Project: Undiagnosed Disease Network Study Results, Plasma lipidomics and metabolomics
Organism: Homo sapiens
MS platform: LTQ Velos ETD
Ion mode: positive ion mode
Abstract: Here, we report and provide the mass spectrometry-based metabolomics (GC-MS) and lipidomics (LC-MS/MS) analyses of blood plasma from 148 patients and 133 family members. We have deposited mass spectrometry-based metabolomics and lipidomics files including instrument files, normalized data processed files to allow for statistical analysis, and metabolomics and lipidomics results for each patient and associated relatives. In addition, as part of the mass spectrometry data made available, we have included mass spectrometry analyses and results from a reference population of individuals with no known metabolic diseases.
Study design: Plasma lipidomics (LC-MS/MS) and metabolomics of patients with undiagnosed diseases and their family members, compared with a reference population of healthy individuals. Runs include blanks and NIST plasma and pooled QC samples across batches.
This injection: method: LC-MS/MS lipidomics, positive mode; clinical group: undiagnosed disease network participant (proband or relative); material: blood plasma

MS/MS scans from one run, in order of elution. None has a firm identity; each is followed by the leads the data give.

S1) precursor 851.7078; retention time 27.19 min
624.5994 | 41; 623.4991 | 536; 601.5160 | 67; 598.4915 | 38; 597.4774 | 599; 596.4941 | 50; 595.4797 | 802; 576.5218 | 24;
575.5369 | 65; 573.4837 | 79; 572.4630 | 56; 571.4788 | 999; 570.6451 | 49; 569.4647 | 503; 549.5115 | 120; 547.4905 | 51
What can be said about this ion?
Best ion formula, uncertain: C53H96NaO6+. A better scan would help confirm this.

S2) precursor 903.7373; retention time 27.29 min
886.7891 | 25; 885.8038 | 57; 625.5256 | 69; 624.4990 | 63; 623.5226 | 999; 622.5208 | 49; 621.5186 | 691 C40H70NaO3+; 604.5756 | 24;
603.5455 | 31; 602.5274 | 25; 601.5465 | 95; 599.5103 | 49
What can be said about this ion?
Best ion formula, uncertain: C57H100NaO6+.

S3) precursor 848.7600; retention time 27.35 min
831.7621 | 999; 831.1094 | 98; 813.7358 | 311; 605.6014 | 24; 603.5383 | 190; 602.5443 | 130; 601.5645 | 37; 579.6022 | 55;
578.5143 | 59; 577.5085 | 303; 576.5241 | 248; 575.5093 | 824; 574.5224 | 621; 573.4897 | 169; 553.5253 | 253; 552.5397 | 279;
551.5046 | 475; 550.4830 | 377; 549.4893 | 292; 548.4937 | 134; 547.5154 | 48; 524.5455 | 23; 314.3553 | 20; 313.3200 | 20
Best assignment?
Best ion formula, uncertain: C53H100NO6+. What was isolated is the M+2 isotope of that ion.

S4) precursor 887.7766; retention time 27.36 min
870.7770 | 999 C55H102N2O5+•; 852.7230 | 105; 628.6613 | 22; 627.5900 | 30; 616.6980 | 37; 607.6072 | 23; 604.6056 | 46; 602.6060 | 99;
601.5740 | 35; 600.5217 | 327; 599.5563 | 177; 592.6167 | 35; 591.6122 | 31; 590.5327 | 456 C34H72NO6+; 589.5850 | 197; 588.5950 | 104;
587.4934 | 37; 578.5941 | 20; 577.6295 | 22; 575.5488 | 27; 566.6099 | 68; 565.5071 | 68; 564.5449 | 61; 557.6526 | 23
What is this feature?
Best ion formula, uncertain: C55H103N2O6+. This ion alone may not settle the call. Estimated probability 0.52.

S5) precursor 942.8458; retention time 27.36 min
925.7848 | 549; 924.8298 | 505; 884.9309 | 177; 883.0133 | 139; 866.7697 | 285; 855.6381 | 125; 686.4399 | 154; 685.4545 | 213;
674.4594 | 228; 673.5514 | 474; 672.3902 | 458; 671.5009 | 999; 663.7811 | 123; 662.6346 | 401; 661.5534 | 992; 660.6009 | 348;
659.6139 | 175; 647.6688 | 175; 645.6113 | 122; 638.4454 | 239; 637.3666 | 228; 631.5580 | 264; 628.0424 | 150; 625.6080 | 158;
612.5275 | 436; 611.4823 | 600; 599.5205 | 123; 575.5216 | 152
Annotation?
Best ion formula, uncertain: C60H112NO6+.

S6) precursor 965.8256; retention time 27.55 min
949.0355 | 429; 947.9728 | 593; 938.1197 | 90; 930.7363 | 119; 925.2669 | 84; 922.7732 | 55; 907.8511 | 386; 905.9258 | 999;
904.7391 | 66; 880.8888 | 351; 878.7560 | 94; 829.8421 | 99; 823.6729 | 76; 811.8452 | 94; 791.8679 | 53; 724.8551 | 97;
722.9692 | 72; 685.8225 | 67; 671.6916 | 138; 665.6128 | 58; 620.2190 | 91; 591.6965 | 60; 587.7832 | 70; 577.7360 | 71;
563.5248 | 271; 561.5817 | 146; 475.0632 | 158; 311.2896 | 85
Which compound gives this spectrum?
Best ion formula, uncertain: C61H109N2O6+. This ion alone may not settle the call. Much of the strong signal is not assigned to this ion.

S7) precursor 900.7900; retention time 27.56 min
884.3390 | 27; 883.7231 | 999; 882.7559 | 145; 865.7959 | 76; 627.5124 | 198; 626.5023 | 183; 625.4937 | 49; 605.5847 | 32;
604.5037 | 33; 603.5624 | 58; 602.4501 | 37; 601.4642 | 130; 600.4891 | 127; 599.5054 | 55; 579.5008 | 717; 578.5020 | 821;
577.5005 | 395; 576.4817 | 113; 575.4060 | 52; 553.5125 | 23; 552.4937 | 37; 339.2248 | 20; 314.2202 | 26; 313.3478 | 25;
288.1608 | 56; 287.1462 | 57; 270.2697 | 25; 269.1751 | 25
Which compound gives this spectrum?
Composition C57H104NO6+; not identified further. What was isolated is the M+2 isotope of that ion.

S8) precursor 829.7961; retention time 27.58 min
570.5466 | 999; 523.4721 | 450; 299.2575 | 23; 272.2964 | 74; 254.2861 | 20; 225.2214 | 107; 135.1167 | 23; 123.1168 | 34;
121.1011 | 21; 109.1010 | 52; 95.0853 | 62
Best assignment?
Fragments with one fitting formula: 109.1010 C8H13+, 95.0853 C7H11+.

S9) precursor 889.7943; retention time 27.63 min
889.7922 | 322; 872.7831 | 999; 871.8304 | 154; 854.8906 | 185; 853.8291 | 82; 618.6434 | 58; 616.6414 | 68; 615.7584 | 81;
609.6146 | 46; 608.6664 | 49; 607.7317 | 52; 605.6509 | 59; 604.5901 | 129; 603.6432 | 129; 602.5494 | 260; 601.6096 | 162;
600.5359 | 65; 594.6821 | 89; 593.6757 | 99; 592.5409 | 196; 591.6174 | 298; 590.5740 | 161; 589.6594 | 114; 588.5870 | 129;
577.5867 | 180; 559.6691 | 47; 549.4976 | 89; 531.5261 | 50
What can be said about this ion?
Best ion formula, uncertain: C55H105N2O6+. This ion alone may not settle the call.

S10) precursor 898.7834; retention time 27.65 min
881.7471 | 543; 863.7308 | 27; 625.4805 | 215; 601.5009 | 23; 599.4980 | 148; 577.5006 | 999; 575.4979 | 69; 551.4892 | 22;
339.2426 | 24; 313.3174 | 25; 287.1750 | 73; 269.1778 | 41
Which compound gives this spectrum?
Composition C57H104NO6+; not identified further. A better scan would help confirm this. Much of the strong signal is not assigned to this ion.

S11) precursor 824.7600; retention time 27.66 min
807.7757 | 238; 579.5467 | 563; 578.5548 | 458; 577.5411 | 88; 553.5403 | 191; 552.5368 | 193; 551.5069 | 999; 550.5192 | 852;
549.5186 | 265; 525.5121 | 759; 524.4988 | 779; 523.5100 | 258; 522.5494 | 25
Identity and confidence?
Best ion formula, uncertain: C51H100NO6+. What was isolated is the M+2 isotope of that ion.

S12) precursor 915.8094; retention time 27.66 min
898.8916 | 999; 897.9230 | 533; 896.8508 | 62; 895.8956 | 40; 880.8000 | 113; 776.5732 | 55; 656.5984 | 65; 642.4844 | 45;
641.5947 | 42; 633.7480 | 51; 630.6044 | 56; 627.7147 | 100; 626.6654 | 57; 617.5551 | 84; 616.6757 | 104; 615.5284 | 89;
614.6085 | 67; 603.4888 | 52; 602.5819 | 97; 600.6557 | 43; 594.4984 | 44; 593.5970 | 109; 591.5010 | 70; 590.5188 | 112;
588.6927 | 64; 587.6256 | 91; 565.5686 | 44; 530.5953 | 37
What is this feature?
Best ion formula, uncertain: C57H107N2O6+. This ion alone may not settle the call. Much of the strong signal is not assigned to this ion.

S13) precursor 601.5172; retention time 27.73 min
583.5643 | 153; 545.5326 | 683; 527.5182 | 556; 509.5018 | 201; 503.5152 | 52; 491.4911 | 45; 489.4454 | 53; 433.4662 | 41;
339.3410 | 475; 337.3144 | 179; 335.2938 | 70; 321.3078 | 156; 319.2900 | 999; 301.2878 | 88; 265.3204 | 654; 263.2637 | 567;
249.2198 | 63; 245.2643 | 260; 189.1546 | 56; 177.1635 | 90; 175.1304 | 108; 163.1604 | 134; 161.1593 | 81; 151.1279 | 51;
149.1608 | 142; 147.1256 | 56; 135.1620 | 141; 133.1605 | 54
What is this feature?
Best ion formula, uncertain: C39H69O4+. A better scan would help confirm this. Much of the strong signal is not assigned to this ion.

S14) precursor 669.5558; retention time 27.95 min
669.5575 | 783 C45H74NaO2+ precursor; 369.3513 | 135 C27H45+; 301.2136 | 999 C18H30NaO2+; 175.1481 | 27; 161.1324 | 54 C12H17+; 149.1324 | 27; 147.1168 | 50 C11H15+; 135.1165 | 28;
109.1010 | 23; 95.0853 | 22
Best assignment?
Tentatively the lipid CE 18:3 (C45H74O2, [M+Na]+). Estimated probability 0.55.

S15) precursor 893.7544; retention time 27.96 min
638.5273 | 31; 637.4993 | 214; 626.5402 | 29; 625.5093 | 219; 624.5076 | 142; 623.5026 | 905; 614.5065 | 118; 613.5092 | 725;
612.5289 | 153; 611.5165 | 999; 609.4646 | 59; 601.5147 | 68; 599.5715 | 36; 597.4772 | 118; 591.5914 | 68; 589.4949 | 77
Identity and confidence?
Best ion formula, uncertain: C56H102NaO6+. A better scan would help confirm this.

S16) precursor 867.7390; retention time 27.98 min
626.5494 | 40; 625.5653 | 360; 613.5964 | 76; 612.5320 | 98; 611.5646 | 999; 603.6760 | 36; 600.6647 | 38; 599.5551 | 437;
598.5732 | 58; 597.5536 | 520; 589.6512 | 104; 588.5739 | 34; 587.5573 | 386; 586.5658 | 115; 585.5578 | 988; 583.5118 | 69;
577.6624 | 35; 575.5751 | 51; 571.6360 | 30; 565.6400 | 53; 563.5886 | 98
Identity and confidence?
Best ion formula, uncertain: C54H100NaO6+. A better scan would help confirm this.

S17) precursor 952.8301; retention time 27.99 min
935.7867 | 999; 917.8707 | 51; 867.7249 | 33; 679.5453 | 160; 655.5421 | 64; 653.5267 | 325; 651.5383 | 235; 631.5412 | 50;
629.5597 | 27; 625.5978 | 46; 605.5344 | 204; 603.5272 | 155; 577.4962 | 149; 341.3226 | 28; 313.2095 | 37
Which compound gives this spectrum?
Composition C61H110NO6+; not identified further. A better scan would help confirm this.

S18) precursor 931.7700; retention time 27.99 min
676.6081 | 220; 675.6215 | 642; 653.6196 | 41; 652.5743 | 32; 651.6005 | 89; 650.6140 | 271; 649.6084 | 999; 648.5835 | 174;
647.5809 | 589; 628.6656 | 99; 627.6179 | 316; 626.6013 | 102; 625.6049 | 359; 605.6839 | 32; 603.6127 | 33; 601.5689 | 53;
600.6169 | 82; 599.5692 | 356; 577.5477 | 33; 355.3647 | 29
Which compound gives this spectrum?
Composition C59H104NaO6+; not identified further. A better scan would help confirm this.

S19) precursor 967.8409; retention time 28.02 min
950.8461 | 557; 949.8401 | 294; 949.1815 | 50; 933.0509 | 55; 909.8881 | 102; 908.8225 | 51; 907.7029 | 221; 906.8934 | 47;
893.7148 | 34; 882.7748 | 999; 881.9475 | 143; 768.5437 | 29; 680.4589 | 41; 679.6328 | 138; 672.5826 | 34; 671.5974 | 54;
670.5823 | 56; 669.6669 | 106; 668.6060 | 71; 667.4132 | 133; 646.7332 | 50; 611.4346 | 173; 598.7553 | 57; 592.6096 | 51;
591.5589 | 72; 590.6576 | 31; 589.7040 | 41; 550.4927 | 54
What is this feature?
Best ion formula, uncertain: C61H111N2O6+. This ion alone may not settle the call.
